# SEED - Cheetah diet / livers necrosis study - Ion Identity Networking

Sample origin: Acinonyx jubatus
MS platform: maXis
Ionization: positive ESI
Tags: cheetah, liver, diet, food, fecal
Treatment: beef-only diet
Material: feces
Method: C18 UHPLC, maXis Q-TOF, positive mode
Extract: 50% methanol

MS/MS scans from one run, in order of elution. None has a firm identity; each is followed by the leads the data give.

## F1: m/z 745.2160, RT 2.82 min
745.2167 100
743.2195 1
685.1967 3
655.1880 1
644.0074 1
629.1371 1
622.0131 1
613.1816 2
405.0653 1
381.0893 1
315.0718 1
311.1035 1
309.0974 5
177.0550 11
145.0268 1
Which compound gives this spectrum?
Best ion formula, uncertain: C30H42NaO20+. Estimated probability 0.69.
Assigned peaks: 145.0268: C7H6NaO2+; 177.0550: C10H9O3+; 309.0974: C15H17O7+; 315.0718: C13H15O9+; 655.1880: C29H35O17+; 685.1967: C28H38NaO18+; 745.2167: C30H42NaO20+ (precursor)

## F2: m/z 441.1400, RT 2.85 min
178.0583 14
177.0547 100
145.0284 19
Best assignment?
Best ion formula, uncertain: C20H25O11+. Estimated probability 0.70.
Structure candidates for C20H26O12 [M+H-H2O]+, most likely first: 7% COc1cc(C=CC(=O)OC2C(OCC3OC(O)C(O)C3O)OC(CO)C2O)ccc1O; 5% COc1cc(C=CC(=O)OC2C(OCC(O)C(O)C(O)C=O)OC(CO)C2O)ccc1O; 4% COc1cc(C=CC(=O)OCC2OC(OC3C(O)COC(O)C3O)C(O)C2O)ccc1O; 4% COc1cc(C=CC(=O)OCC2OC(O)C(OC3OCC(O)C(O)C3O)C2O)ccc1O; 3% 2'-(E)-Feruloyl-3-(arabinosylxylose), COc1cc(C=CC(=O)OC2C(OC3C(O)COC(O)C3O)OC(CO)C2O)ccc1O; 77% none of these
Assigned peaks: 145.0284: C9H5O2+; 177.0547: C10H9O3+

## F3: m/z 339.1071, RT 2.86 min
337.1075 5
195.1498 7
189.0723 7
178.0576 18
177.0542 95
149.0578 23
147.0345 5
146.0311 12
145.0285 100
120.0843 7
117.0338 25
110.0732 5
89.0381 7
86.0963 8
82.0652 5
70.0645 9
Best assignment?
Best ion formula, uncertain: C16H19O8+. This spectrum alone may not be enough to confirm it. Estimated probability 0.68.
Assigned peaks: 89.0381: C7H5+; 117.0338: C8H5O+; 145.0285: C9H5O2+; 177.0542: C10H9O3+

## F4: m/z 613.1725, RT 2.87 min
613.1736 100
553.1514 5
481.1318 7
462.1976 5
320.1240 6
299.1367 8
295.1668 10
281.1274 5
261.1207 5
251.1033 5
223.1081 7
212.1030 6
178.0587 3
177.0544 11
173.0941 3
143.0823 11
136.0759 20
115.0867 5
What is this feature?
Likely formula C25H34O16 ([M+Na]+, ion C25H34NaO16+).

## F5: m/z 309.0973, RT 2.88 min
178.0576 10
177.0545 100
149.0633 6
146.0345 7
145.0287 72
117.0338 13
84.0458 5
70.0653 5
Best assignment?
Likely formula C15H16O7 ([M+H]+, ion C15H17O7+). Likely class: Cinnamic acids and derivatives. Estimated probability 0.89.
Assigned peaks: 117.0338: C8H5O+; 145.0287: C9H5O2+; 177.0545: C10H9O3+

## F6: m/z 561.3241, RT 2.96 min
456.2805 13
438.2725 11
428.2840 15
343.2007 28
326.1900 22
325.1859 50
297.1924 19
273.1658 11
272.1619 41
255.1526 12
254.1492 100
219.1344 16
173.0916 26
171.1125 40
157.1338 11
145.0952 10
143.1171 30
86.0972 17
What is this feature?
Best ion formula, uncertain: C24H45N6O9+. Estimated probability 0.69.
Assigned peaks: 86.0972: C5H12N+; 143.1171: C7H15N2O+; 157.1338: C8H17N2O+; 171.1125: C8H15N2O2+; 173.0916: C7H13N2O3+; 297.1924: C14H25N4O3+; 325.1859: C14H29O8+; 456.2805: C21H38N5O6+

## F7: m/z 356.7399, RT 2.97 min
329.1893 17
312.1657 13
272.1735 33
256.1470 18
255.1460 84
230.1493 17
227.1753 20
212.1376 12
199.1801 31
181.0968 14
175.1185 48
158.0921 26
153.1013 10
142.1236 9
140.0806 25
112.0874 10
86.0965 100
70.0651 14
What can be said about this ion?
Small ions: 112.0874 C5H10N3+, 86.0965 C5H12N+, 70.0651 C4H8N+.

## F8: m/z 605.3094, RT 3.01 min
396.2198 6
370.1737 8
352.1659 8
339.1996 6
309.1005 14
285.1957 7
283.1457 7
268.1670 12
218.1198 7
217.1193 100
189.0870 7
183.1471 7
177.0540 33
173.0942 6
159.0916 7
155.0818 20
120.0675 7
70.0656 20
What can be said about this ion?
Small ions: 159.0916 C10H11N2+, 155.0818 C7H11N2O2+, 70.0656 C4H8N+.

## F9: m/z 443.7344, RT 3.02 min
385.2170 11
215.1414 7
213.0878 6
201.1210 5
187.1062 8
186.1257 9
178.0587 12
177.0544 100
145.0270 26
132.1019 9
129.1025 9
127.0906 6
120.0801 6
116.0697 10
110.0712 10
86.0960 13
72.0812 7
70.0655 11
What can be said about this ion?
Small ions: 132.1019 C6H14NO2+, 129.1025 C6H13N2O+, 110.0712 C5H8N3+, 86.0960 C5H12N+, 72.0812 C4H10N+, 70.0655 C4H8N+.

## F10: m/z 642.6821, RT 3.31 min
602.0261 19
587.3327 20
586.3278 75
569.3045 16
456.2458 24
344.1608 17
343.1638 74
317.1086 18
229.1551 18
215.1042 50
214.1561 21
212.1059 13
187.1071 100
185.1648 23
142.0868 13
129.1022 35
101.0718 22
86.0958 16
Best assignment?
Small ions: 142.0868 C7H12NO2+, 129.1022 C6H13N2O+.

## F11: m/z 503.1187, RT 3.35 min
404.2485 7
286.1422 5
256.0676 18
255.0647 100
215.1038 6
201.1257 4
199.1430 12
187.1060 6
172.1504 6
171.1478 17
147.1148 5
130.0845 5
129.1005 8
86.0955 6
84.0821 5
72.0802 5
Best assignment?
[M+H]+ of C24H22O12; probably Malonyldaidzin, O=C(O)CC(=O)OCC1OC(Oc2ccc3c(=O)c(-c4ccc(O)cc4)coc3c2)C(O)C(O)C1O or a near isomer. Likely class: Isoflavonoids. A better scan would help confirm this. Estimated probability 0.79.
Structure candidates for C24H22O12 [M+H]+, most likely first: 26% Malonyldaidzin, O=C(O)CC(=O)OCC1OC(Oc2ccc3c(=O)c(-c4ccc(O)cc4)coc3c2)C(O)C(O)C1O; 74% none of these
Assigned peaks: 255.0647: C15H11O4+

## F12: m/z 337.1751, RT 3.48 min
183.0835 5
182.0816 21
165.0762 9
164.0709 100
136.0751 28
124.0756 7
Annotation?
Best ion formula, uncertain: C17H25N2O5+. Estimated probability 0.54.
Assigned peaks: 124.0756: C7H10NO+; 136.0751: C8H10NO+; 164.0709: C9H10NO2+; 182.0816: C9H12NO3+

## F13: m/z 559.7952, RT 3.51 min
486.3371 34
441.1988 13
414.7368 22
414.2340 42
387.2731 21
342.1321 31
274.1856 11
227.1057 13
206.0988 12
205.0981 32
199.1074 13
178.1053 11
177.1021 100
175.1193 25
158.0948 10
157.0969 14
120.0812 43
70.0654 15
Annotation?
Small ions: 157.0969 C7H13N2O2+, 120.0812 C8H10N+, 70.0654 C4H8N+.

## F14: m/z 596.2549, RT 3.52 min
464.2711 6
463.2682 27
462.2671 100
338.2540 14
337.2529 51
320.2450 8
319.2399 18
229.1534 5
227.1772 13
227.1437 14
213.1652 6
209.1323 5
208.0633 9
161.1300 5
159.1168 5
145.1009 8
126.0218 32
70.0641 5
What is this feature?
Composition C26H46NO10S2+; not identified further.

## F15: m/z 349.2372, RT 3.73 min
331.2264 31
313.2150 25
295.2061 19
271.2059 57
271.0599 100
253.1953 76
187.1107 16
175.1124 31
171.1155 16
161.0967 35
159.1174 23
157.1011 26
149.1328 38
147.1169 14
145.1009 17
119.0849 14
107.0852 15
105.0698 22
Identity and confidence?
Likely formula C21H32O4 ([M+H]+, ion C21H33O4+). Likely class: Steroids and steroid derivatives. Estimated probability 0.79.
Structure candidates for C21H32O4 [M+H]+, most likely first: 44% CC(=O)C1(O)CCC2C3CCC4CC(O)CCC4(C)C3C(=O)CC21C; 30% Alfadolone, CC12CC(=O)C3C(CCC4CC(O)CCC43C)C1CCC2C(=O)CO; 6% CC(=O)C1(O)CCC2C3CC(=O)C4CC(O)CCC4(C)C3CCC21C; 20% none of these
Assigned peaks: 105.0698: C8H9+; 107.0852: C8H11+; 119.0849: C9H11+; 145.1009: C11H13+; 147.1169: C11H15+; 149.1328: C11H17+; 157.1011: C12H13+; 159.1174: C12H15+; 161.0967: C11H13O+; 175.1124: C12H15O+; 253.1953: C19H25+; 271.2059: C19H27O+; 295.2061: C21H27O+; 331.2264: C21H31O3+

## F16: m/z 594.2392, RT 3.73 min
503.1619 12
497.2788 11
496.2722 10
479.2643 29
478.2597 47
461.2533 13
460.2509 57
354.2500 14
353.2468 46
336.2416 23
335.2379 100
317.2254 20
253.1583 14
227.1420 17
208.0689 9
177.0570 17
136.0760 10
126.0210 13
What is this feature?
Likely formula C26H43NO10S2 ([M+H]+, ion C26H44NO10S2+). Likely class: Steroids and steroid derivatives. Estimated probability 0.82.
Structure candidates for C26H43NO10S2 [M+H]+, most likely first: 4% CC(CCC(=O)NCCS(=O)(=O)O)C1CCC2C3C(=O)CC4CC(OS(=O)(=O)O)CCC4(C)C3CC(O)C12C (in silico); 3% CC(CCC(=O)NCCS(=O)(=O)O)C1CCC2C3C(OS(=O)(=O)O)CC4CC(=O)CCC4(C)C3CC(O)C12C (in silico); 3% CC(CCC(=O)NCCS(=O)(=O)O)C1CCC2C3C(O)CC4CC(=O)CCC4(C)C3CC(OS(=O)(=O)O)C12C (in silico); 90% none of these
Assigned peaks: 136.0760: C8H10NO+; 177.0570: C13H7N+•; 253.1583: C18H21O+; 335.2379: C24H31O+; 353.2468: C24H33O2+; 479.2643: C26H39O8+; 496.2722: C26H42NO6S+

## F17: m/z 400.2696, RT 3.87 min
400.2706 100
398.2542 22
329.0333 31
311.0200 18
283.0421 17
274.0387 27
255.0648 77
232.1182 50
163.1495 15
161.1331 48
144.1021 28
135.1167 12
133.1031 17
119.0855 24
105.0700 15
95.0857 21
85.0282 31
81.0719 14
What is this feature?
Composition C21H38NO6+; not identified further. A better scan would help confirm this.

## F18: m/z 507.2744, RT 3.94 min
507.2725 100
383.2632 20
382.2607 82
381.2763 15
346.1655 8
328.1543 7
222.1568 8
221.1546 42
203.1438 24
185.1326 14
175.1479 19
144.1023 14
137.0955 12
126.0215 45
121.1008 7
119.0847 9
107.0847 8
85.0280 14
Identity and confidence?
Best ion formula, uncertain: C23H43N2O8S+. Estimated probability 0.51.
Assigned peaks: 85.0280: C4H5O2+; 107.0847: C8H11+; 119.0847: C9H11+; 121.1008: C9H13+; 126.0215: C2H8NO3S+; 137.0955: C9H13O+; 144.1023: C7H14NO2+; 175.1479: C13H19+; 185.1326: C14H17+; 203.1438: C14H19O+; 221.1546: C14H21O2+; 381.2763: C21H37N2O4+; 507.2725: C23H43N2O8S+ (precursor)

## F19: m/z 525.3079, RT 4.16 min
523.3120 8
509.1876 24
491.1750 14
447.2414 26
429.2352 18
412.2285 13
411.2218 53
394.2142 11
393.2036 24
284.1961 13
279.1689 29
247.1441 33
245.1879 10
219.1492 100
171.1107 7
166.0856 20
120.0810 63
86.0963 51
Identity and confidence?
Likely formula C29H40N4O5 ([M+H]+, ion C29H41N4O5+). Estimated probability 0.78.
Structure candidates for C29H40N4O5 [M+H]+, most likely first: 8% CC(C)CC(NC(=O)C(NC(=O)C(N)Cc1ccccc1)C(C)C)C(=O)NC(Cc1ccccc1)C(=O)O (in silico); 3% CCC(C)C(NC(=O)C(NC(=O)C(N)Cc1ccccc1)C(C)C)C(=O)NC(Cc1ccccc1)C(=O)O (in silico); 89% none of these
Assigned peaks: 86.0963: C5H12N+; 120.0810: C8H10N+; 166.0856: C9H12NO2+; 219.1492: C13H19N2O+; 245.1879: C15H23N3+•; 247.1441: C14H19N2O2+; 284.1961: C14H26N3O3+; 412.2285: C28H30NO2+; 447.2414: C28H33NO4+•

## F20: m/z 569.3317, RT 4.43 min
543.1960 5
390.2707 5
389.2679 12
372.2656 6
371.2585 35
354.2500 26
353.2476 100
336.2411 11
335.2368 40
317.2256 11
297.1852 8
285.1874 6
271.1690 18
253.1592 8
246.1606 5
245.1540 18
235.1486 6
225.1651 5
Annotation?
Likely formula C30H48O10 ([M+H]+, ion C30H49O10+). Some main peaks are unassigned, so the spectrum may be mixed.

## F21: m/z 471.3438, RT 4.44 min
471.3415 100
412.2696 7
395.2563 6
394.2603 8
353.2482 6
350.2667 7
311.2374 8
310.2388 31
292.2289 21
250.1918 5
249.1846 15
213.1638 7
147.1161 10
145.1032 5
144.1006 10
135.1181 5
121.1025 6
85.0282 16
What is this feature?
Best ion formula, uncertain: C25H47N2O6+. Estimated probability 0.65.
Assigned peaks: 85.0282: C4H5O2+; 147.1161: C11H15+; 213.1638: C16H21+; 249.1846: C16H25O2+; 310.2388: C18H32NO3+; 311.2374: C22H31O+; 353.2482: C24H33O2+; 394.2603: C22H36NO5+; 412.2696: C22H38NO6+; 471.3415: C25H47N2O6+ (precursor)

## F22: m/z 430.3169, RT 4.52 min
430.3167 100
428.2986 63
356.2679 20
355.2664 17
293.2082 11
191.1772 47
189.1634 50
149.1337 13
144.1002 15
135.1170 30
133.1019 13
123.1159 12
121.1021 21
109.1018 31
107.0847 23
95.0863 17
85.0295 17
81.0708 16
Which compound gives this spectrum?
Small ions: 135.1170 C10H15+.

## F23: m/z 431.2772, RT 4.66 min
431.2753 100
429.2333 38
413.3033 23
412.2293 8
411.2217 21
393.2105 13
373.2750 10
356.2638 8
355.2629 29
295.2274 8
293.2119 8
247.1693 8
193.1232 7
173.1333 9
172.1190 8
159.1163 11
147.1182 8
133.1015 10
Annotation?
Composition C24H40NaO5+; not identified further.

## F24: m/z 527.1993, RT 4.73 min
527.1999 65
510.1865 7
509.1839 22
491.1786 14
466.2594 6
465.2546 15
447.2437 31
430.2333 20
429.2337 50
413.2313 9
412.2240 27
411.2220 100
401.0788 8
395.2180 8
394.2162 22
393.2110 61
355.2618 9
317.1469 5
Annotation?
Losses from the precursor: 2 H2O to 491.1786, SO3 to 447.2437.

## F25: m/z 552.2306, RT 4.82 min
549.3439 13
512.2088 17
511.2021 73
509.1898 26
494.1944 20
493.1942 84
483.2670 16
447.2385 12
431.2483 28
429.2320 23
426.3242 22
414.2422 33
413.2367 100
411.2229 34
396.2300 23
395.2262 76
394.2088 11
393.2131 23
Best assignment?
Unassigned.
